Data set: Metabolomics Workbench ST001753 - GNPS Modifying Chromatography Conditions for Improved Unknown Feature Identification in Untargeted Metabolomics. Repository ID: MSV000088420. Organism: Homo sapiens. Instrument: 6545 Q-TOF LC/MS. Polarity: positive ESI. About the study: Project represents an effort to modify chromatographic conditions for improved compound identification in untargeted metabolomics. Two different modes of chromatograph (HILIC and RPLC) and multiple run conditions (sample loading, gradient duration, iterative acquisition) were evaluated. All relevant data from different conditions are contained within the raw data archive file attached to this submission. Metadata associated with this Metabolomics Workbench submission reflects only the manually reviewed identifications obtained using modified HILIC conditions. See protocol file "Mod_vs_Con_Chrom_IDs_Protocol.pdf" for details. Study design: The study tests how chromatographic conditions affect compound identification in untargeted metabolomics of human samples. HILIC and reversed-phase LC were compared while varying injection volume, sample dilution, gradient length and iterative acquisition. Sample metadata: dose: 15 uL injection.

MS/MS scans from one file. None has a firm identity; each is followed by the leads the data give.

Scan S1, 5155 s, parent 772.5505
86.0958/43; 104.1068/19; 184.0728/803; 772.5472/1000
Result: Likely the lipid PC 34:3;O (C42H78NO9P, [M+H]+).
Annotated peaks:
772.5472 C42H79NO9P+ (precursor)
184.0728 C5H15NO4P+
86.0958 C5H12N+

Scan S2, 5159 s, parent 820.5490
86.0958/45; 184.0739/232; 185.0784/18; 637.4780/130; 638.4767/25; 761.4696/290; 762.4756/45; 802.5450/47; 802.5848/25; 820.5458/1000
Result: C44H80NNaO9P+; most likely C44H80NO9P as [M+Na]+. No structure assigned. Class: Glycerophospholipids.
Annotated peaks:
820.5458 C44H80NNaO9P+ (precursor)
761.4696 C41H71NaO9P+ (loss of C3H9N)
86.0958 C5H12N+

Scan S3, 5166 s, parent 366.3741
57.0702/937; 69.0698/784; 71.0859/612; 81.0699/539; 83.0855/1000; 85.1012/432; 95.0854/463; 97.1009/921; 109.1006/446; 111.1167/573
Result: C24H48NO+; most likely C24H47NO as [M+H]+. No structure assigned. Class: Fatty Acyls.
Annotated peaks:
111.1167 C8H15+
109.1006 C8H13+
97.1009 C7H13+
95.0854 C7H11+
85.1012 C6H13+
83.0855 C6H11+
81.0699 C6H9+
71.0859 C5H11+
69.0698 C5H9+
57.0702 C4H9+

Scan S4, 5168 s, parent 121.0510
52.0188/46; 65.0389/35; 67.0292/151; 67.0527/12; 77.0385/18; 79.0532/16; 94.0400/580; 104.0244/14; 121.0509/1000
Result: Likely Purine, c1ncc2nc[nH]c2n1 (C5H4N4, [M+H]+).
Annotated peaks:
121.0509 C5H5N4+ (precursor)
94.0400 C4H4N3+ (loss of HCN)
67.0292 C3H3N2+ (loss of C2H2N2)
52.0188 C3H2N+ (loss of C2H3N3)
Ranked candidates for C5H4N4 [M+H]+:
Purine, c1ncc2nc[nH]c2n1, p=0.86
other, p=0.14

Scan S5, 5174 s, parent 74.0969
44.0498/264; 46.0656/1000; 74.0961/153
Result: Tentative composition C4H12N+.
Annotated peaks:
74.0961 C4H12N+ (precursor)
46.0656 C2H8N+ (loss of C2H4)
44.0498 C2H6N+ (loss of C2H6)

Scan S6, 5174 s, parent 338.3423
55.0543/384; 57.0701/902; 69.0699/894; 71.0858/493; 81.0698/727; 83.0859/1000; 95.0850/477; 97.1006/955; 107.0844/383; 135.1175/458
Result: C22H44NO+; most likely C22H43NO as [M+H]+. No structure assigned. Class: Fatty Acyls.
Annotated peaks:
135.1175 C10H15+
97.1006 C7H13+
95.0850 C7H11+
83.0859 C6H11+
81.0698 C6H9+
71.0858 C5H11+
69.0699 C5H9+
57.0701 C4H9+
55.0543 C4H7+

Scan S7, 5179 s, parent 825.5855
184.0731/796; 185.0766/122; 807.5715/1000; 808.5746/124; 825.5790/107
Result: Tentative composition C46H83NO9P+. The selected precursor is its M+1 isotope peak.

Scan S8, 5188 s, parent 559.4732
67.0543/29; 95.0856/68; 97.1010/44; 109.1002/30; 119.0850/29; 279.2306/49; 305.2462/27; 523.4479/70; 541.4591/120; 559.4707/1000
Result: Tentative composition C36H63O4+.

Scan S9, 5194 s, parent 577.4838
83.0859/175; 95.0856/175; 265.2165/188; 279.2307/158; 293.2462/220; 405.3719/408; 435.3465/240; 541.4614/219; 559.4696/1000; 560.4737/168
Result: Tentative composition C36H65O5+.
Annotated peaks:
559.4696 C36H63O4+ (loss of H2O)
541.4614 C36H61O3+ (loss of 2 H2O)
435.3465 C27H47O4+
405.3719 C27H49O2+
293.2462 C19H33O2+
279.2307 C18H31O2+
265.2165 C17H29O2+
95.0856 C7H11+
83.0859 C6H11+

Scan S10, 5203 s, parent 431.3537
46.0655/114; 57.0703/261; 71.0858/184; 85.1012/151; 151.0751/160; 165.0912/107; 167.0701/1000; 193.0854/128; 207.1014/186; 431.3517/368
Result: C28H47O3+; most likely C28H46O3 as [M+H]+. No structure assigned. Class: Prenol lipids.
Annotated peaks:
431.3517 C28H47O3+ (precursor)
207.1014 C12H15O3+
193.0854 C11H13O3+
167.0701 C9H11O3+
165.0912 C10H13O2+
151.0751 C9H11O2+
85.1012 C6H13+
71.0858 C5H11+
57.0703 C4H9+
Ranked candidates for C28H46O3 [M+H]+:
CC(=CCC1=C(O)C(C)=C(C)C(=O)C1=O)CCCC(C)CCCC(C)CCCC(C)C, p=0.25
CC1=C(C)C2=C(CCC(C)(CCCC(C)CCCC(C)CCCC(C)C)O2)C(=O)C1=O, p=0.19
2-hexadecyl-2,7,8-trimethyl-3,4-dihydrochromene-5,6-dione, CCCCCCCCCCCCCCCCC1(C)CCC2=C(O1)C(C)=C(C)C(=O)C2=O, p=0.03
other, p=0.53

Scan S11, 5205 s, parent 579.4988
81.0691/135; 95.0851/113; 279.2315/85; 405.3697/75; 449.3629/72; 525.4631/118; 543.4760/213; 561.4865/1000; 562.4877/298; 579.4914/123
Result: C36H67O5+; most likely C36H66O5 as [M+H]+. No structure assigned.
Annotated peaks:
579.4914 C36H67O5+ (precursor)
561.4865 C36H65O4+ (loss of H2O)
543.4760 C36H63O3+ (loss of 2 H2O)
449.3629 C28H49O4+
279.2315 C18H31O2+
95.0851 C7H11+
81.0691 C6H9+

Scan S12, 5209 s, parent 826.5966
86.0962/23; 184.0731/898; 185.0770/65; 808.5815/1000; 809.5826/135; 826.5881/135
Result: C46H85NO9P+; most likely C46H84NO9P as [M+H]+. No structure assigned. Class: Glycerophospholipids.
Annotated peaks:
826.5881 C46H85NO9P+ (precursor)
808.5815 C46H83NO8P+ (loss of H2O)
184.0731 C5H15NO4P+

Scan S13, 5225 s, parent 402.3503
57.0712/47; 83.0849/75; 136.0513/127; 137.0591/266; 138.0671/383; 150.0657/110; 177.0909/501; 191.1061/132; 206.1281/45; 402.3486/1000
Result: By mass alone: 150.0657 C7H8N3O+. Tentative formulas, best first: C23H49NO2P+ 0.13. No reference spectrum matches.

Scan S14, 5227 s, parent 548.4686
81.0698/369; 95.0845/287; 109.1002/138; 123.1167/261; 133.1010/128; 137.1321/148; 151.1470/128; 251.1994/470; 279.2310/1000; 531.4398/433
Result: Tentative composition C34H62NO4+.
Annotated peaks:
531.4398 C34H59O4+ (loss of NH3)
279.2310 C18H31O2+
251.1994 C16H27O2+
151.1470 C11H19+
137.1321 C10H17+
133.1010 C10H13+
123.1167 C9H15+
109.1002 C8H13+
95.0845 C7H11+
81.0698 C6H9+

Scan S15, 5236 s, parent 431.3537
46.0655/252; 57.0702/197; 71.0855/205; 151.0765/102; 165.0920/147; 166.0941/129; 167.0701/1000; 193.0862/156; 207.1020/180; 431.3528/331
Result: C28H47O3+; most likely C28H46O3 as [M+H]+. No structure assigned.
Annotated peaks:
431.3528 C28H47O3+ (precursor)
207.1020 C12H15O3+
193.0862 C11H13O3+
167.0701 C9H11O3+
71.0855 C5H11+
57.0702 C4H9+
Ranked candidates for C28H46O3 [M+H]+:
CC(=CCC1=C(O)C(C)=C(C)C(=O)C1=O)CCCC(C)CCCC(C)CCCC(C)C, p=0.25
CC1=C(C)C2=C(CCC(C)(CCCC(C)CCCC(C)CCCC(C)C)O2)C(=O)C1=O, p=0.19
2-hexadecyl-2,7,8-trimethyl-3,4-dihydrochromene-5,6-dione, CCCCCCCCCCCCCCCCC1(C)CCC2=C(O1)C(C)=C(C)C(=O)C2=O, p=0.03
other, p=0.53
